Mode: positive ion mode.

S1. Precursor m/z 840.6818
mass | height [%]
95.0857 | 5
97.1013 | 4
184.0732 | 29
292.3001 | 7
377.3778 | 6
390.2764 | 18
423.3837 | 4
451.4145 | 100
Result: Tentatively the lipid PE O-44:3 (C49H94NO7P, [M+H]+). (p = 0.56). Retention 67.2 min.
Annotated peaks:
  451.4145 = C29H55O3+
  423.3837 = C27H51O3+
  390.2764 = C20H41NO4P+
  377.3778 = C26H49O+
  292.3001 = C20H38N+
  184.0732 = C5H15NO4P+
  97.1013 = C7H13+
  95.0857 = C7H11+

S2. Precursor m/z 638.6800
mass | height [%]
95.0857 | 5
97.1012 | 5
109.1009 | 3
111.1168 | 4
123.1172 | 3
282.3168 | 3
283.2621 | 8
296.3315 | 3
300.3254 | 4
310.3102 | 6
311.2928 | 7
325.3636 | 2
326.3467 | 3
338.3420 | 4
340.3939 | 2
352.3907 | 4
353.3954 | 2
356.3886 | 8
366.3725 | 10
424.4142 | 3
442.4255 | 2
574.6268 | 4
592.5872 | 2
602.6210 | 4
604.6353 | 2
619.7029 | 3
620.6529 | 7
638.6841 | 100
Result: Best ion formula, uncertain: C42H88NO2+. A better scan would help confirm this. (p = 0.89). Retention 67.2 min.
Annotated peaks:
  638.6841 = C42H88NO2+ precursor
  604.6353 = C41H82NO+
  574.6268 = C40H80N+
  356.3886 = C23H50NO+
  340.3939 = C23H50N+
  338.3420 = C22H44NO+
  311.2928 = C20H39O2+
  310.3102 = C20H40NO+
  300.3254 = C19H42NO+
  296.3315 = C20H42N+
  283.2621 = C18H35O2+
  282.3168 = C19H40N+
  123.1172 = C9H15+
  111.1168 = C8H15+
  109.1009 = C8H13+
  97.1012 = C7H13+
  95.0857 = C7H11+

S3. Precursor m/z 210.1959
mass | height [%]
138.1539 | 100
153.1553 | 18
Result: Ion formula C12H24N3+; adduct and structure open. A better scan would help confirm this. Much of the strong signal is not assigned to this ion. Retention 67.3 min.

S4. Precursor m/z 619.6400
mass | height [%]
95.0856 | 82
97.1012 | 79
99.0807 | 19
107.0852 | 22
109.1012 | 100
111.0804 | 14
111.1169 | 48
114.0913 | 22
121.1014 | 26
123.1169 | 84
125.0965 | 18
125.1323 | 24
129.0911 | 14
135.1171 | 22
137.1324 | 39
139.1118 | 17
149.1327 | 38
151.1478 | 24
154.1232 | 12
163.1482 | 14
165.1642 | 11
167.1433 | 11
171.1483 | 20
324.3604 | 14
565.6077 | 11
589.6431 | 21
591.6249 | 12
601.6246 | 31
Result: C42H83O2+; most likely C42H82O2 as [M+H]+. No structure assigned. (p = 0.84). Retention 67.3 min.
Annotated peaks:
  601.6246 = C42H81O+
  167.1433 = C11H19O+
  165.1642 = C12H21+
  163.1482 = C12H19+
  151.1478 = C11H19+
  149.1327 = C11H17+
  139.1118 = C9H15O+
  137.1324 = C10H17+
  135.1171 = C10H15+
  129.0911 = C7H13O2+
  125.1323 = C9H17+
  125.0965 = C8H13O+
  123.1169 = C9H15+
  121.1014 = C9H13+
  111.1169 = C8H15+
  111.0804 = C7H11O+
  109.1012 = C8H13+
  107.0852 = C8H11+
  99.0807 = C6H11O+
  97.1012 = C7H13+
  95.0856 = C7H11+

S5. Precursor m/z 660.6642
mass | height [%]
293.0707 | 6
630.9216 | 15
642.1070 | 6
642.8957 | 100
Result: Ion formula C44H86NO2+; adduct and structure open. A better scan would help confirm this. Much of the strong signal is not assigned to this ion. Retention 67.3 min.

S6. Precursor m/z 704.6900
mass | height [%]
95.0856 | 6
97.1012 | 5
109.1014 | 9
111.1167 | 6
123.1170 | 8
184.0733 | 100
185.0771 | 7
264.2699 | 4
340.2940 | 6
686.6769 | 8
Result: By mass alone: 123.1170 C9H15+, 111.1167 C8H15+, 109.1014 C8H13+, 95.0856 C7H11+. Formula: undetermined. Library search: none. Retention 67.3 min.

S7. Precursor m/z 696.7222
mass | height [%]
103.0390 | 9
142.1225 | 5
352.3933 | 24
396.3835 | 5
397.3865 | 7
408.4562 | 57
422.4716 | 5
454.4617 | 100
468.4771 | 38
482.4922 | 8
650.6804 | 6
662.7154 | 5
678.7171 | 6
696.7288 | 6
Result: Candidate ion formulas, none certain: C45H94NO3+, score 0.54. If C45H94NO3+: fragment formulas: 678.7171 C45H92NO2+, 650.6804 C43H88NO2+, 482.4922 C31H64NO2+, 468.4771 C30H62NO2+, 454.4617 C29H60NO2+, 422.4716 C29H60N+, 408.4562 C28H58N+, 352.3933 C24H50N+, 103.0390 C4H7O3+. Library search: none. Retention 67.3 min.

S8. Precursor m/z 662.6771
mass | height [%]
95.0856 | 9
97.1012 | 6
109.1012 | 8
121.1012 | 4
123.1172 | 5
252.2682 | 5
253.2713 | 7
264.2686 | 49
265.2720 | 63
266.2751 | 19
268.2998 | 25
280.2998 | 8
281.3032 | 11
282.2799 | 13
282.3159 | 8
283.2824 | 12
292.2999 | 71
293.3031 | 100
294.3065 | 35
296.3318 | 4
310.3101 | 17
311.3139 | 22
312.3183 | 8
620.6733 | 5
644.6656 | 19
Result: Mass differences fit H2O to 644.6656. By mass alone: 109.1012 C8H13+, 97.1012 C7H13+, 95.0856 C7H11+. Formula: undetermined. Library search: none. Retention 67.4 min.

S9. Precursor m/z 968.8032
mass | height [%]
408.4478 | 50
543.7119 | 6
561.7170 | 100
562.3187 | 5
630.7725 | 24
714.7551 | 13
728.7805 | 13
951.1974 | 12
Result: Best ion formula, uncertain: C57H111NO8P+. A better scan would help confirm this. Retention 67.4 min.

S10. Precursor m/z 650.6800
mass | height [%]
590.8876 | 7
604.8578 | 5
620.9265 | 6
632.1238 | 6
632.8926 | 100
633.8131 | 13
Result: Best ion formula, uncertain: C43H88NO2+. A better scan would help confirm this. Retention 67.5 min.

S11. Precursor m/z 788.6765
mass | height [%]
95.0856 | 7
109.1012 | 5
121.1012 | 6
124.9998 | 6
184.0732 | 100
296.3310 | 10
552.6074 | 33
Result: By mass alone: 121.1012 C9H13+, 109.1012 C8H13+, 95.0856 C7H11+. Formula: undetermined. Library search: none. Retention 67.7 min.

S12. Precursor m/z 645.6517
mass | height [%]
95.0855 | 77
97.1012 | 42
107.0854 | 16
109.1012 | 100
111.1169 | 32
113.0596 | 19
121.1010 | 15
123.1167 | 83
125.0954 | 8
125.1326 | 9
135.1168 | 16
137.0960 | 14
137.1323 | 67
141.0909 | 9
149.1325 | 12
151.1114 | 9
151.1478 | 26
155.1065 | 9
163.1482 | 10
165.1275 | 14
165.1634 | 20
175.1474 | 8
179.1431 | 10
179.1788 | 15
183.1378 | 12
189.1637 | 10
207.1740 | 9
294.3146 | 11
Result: Best ion formula, uncertain: C44H85O2+. (p = 0.64). Retention 67.7 min.
Annotated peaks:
  207.1740 = C14H23O+
  189.1637 = C14H21+
  183.1378 = C11H19O2+
  179.1788 = C13H23+
  179.1431 = C12H19O+
  175.1474 = C13H19+
  165.1634 = C12H21+
  165.1275 = C11H17O+
  163.1482 = C12H19+
  155.1065 = C9H15O2+
  151.1478 = C11H19+
  151.1114 = C10H15O+
  149.1325 = C11H17+
  141.0909 = C8H13O2+
  137.1323 = C10H17+
  137.0960 = C9H13O+
  135.1168 = C10H15+
  125.1326 = C9H17+
  125.0954 = C8H13O+
  123.1167 = C9H15+
  121.1010 = C9H13+
  113.0596 = C6H9O2+
  111.1169 = C8H15+
  109.1012 = C8H13+
  107.0854 = C8H11+
  97.1012 = C7H13+
  95.0855 = C7H11+

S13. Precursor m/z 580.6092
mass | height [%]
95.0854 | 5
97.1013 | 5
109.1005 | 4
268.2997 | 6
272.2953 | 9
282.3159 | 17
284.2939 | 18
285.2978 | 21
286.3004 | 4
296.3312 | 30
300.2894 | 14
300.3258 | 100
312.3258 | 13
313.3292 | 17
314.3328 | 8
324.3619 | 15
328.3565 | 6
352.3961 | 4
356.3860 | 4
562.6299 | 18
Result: Reads as inorganic or metal-containing ion. A better scan would help confirm this. (p = 0.78). Retention 67.8 min.

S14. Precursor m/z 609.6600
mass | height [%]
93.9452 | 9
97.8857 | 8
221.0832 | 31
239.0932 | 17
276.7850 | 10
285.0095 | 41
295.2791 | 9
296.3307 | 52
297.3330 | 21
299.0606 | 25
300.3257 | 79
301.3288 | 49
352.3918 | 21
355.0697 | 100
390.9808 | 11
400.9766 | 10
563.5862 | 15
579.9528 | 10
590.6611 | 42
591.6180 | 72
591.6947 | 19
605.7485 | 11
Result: Reads as inorganic or metal-containing ion. A better scan would help confirm this. (p = 0.78). Retention 67.8 min.

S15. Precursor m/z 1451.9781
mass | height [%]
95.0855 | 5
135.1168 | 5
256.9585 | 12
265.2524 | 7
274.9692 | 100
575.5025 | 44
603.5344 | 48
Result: C79H146NaO17P2+; most likely C79H146O17P2 as [M+Na]+. No structure assigned. Class: Glycerophospholipids. (p = 0.79). Retention 67.8 min.
Annotated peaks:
  274.9692 = C3H10NaO9P2+
  265.2524 = C18H33O+
  256.9585 = C3H8NaO8P2+
  135.1168 = C10H15+
  95.0855 = C7H11+

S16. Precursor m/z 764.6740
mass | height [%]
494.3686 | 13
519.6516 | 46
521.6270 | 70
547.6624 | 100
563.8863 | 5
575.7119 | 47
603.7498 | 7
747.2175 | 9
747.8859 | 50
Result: Best ion formula, uncertain: C47H90NO6+. Retention 67.9 min.

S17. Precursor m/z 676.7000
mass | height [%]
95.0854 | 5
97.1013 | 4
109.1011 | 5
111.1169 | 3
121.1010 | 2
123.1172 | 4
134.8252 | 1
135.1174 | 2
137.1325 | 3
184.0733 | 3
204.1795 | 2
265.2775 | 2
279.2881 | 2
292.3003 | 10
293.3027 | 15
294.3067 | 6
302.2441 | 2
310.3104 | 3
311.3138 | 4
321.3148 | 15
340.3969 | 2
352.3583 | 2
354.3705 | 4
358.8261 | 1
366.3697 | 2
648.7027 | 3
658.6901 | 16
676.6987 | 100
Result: Mass differences fit H2O to 658.6901. By mass alone: 137.1325 C10H17+, 135.1174 C10H15+, 123.1172 C9H15+, 121.1010 C9H13+, 111.1169 C8H15+, 109.1011 C8H13+, 97.1013 C7H13+, 95.0854 C7H11+. Formula: undetermined. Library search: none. Retention 68.0 min.

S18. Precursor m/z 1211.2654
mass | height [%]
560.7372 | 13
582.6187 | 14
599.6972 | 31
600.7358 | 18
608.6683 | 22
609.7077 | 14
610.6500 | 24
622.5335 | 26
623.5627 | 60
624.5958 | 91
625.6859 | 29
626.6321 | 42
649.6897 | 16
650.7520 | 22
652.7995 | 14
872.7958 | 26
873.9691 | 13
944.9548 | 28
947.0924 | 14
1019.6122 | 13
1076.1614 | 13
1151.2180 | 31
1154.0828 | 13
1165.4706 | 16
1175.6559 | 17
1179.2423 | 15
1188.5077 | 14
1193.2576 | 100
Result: Mass differences fit H2O to 1193.2576, CH4O to 1179.2423. Formula: undetermined. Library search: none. Retention 68.1 min.

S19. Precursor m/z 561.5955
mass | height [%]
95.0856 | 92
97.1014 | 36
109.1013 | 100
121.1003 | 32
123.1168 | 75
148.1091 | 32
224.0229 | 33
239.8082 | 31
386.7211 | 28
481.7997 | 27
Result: Best ion formula, uncertain: C39H77O+. (p = 0.74). Retention 68.1 min.
Annotated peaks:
  123.1168 = C9H15+
  121.1003 = C9H13+
  109.1013 = C8H13+
  97.1014 = C7H13+
  95.0856 = C7H11+
Chance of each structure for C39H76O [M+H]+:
  46% nonatriacont-30-en-2-one, CCCCCCCCC=CCCCCCCCCCCCCCCCCCCCCCCCCCCCC(C)=O
  7% nonatriaconta-9,30-dien-20-ol, CCCCCCCCC=CCCCCCCCCCC(O)CCCCCCCCCC=CCCCCCCCC
  47% something else

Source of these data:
Species: Homo sapiens
Mass spectrometer: LTQ Orbitrap Velos
Method: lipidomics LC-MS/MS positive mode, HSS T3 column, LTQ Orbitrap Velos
Material: primary human airway epithelial cells
Treatment: mock infection
Time: 24 h
Title: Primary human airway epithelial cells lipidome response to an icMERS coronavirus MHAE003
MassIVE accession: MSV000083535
